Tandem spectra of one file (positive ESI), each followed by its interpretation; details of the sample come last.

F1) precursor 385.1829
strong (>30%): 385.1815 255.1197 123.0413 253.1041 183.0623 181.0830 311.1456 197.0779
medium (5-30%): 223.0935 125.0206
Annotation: Tentative composition C17H30NaO8+. Eluted at 4.9 min.

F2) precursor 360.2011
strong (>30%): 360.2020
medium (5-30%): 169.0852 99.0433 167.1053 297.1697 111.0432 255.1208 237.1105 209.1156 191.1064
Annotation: Fragment formulas: 169.0852 C9H13O3+, 167.1053 C10H15O2+, 99.0433 C5H7O2+. Tentative composition C17H30NO7+. Eluted at 4.8 min.

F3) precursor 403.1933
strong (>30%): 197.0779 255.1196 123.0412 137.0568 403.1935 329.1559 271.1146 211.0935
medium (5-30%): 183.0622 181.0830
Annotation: Fragment formulas: 329.1559 C14H26NaO7+, 255.1196 C11H20NaO5+, 197.0779 C8H14NaO4+, 137.0568 C6H10NaO2+. Likely formula C17H32O9 ([M+Na]+, ion C17H32NaO9+). Eluted at 4.8 min.

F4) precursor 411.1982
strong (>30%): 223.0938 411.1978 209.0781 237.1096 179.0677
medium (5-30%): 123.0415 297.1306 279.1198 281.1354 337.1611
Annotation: Fragments: 237.1096 C11H18NaO4+, 223.0938 C10H16NaO4+, 209.0781 C9H14NaO4+, 179.0677 C8H12NaO3+. Likely formula C19H32O8 ([M+Na]+, ion C19H32NaO8+). Eluted at 5.4 min.

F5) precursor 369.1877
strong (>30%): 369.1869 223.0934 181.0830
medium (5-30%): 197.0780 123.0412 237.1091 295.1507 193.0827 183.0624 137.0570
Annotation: Assigned ions: 295.1507 C14H24NaO5+, 237.1091 C11H18NaO4+, 223.0934 C10H16NaO4+, 197.0780 C8H14NaO4+, 193.0827 C9H14NaO3+, 181.0830 C8H14NaO3+. Likely formula C17H30O7 ([M+Na]+, ion C17H30NaO7+). Eluted at 5.3 min.

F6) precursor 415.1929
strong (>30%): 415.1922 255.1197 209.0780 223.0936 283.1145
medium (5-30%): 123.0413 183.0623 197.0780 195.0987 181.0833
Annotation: Likely formula C18H32O9 ([M+Na]+, ion C18H32NaO9+). Eluted at 5.4 min.

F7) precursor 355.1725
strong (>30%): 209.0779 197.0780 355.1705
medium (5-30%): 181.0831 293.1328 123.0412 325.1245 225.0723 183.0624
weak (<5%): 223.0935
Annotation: Tentative composition C16H28NaO7+. Another ion of the same compound would help confirm this. Eluted at 4.9 min.

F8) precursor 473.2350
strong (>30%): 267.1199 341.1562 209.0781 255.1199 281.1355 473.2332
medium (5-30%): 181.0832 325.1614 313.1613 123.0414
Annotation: Tentative formulas, best first: C21H38NaO10+, score 0.34. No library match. Eluted at 4.8 min.

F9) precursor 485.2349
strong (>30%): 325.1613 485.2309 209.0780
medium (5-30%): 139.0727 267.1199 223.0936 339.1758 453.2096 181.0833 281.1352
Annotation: Tentative formulas, best first: C22H38NaO10+, score 0.36. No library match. Eluted at 4.8 min.

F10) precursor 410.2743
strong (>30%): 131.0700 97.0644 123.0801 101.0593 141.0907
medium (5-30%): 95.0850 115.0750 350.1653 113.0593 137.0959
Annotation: Fragment formulas: 141.0907 C8H13O2+, 131.0700 C6H11O3+, 123.0801 C8H11O+, 101.0593 C5H9O2+, 97.0644 C6H9O+, 95.0850 C7H11+. Likely formula C19H36O8 ([M+NH4]+, ion C19H40NO8+). Eluted at 5.0 min.

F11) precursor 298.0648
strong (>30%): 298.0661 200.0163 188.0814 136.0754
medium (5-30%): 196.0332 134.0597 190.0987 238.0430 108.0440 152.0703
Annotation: Precursor loses C2H4O2 to 238.0430. Low-mass fragments fit 108.0440 C6H6NO+. Tentative formulas, best first: C15H12N3O2S+, score 0.09. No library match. Eluted at 4.8 min.

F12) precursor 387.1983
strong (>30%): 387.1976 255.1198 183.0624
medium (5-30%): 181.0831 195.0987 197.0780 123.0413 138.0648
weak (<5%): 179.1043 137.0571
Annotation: Fragments: 255.1198 C11H20NaO5+, 195.0987 C9H16NaO3+, 183.0624 C7H12NaO4+, 181.0831 C8H14NaO3+. Likely formula C17H32O8 ([M+Na]+, ion C17H32NaO8+). Eluted at 4.8 min.

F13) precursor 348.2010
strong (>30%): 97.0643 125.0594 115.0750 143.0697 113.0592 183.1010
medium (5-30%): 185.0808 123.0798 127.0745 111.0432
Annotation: Fragments: 125.0594 C7H9O2+, 97.0643 C6H9O+. Likely formula C16H26O7 ([M+NH4]+, ion C16H30NO7+). Eluted at 5.1 min.

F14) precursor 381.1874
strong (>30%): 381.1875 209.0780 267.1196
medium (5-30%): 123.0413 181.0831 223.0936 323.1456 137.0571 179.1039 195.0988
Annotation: Fragments: 267.1196 C12H20NaO5+, 223.0936 C10H16NaO4+, 209.0780 C9H14NaO4+, 181.0831 C8H14NaO3+. Likely formula C18H30O7 ([M+Na]+, ion C18H30NaO7+). Eluted at 5.2 min.

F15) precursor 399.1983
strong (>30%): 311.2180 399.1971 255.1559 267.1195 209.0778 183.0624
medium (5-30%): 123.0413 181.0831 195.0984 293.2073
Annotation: Assigned ions: 311.2180 C16H32NaO4+, 267.1195 C12H20NaO5+, 255.1559 C12H24NaO4+, 209.0778 C9H14NaO4+, 183.0624 C7H12NaO4+, 181.0831 C8H14NaO3+. Tentative composition C18H32NaO8+. Eluted at 4.9 min.

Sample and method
Mass spectrometer: LTQ Orbitrap Elite
Study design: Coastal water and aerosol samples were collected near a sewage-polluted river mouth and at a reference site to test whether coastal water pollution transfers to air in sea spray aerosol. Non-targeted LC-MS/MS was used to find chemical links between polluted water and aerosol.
Run type: standard
Material: sea spray aerosol on filter
Project: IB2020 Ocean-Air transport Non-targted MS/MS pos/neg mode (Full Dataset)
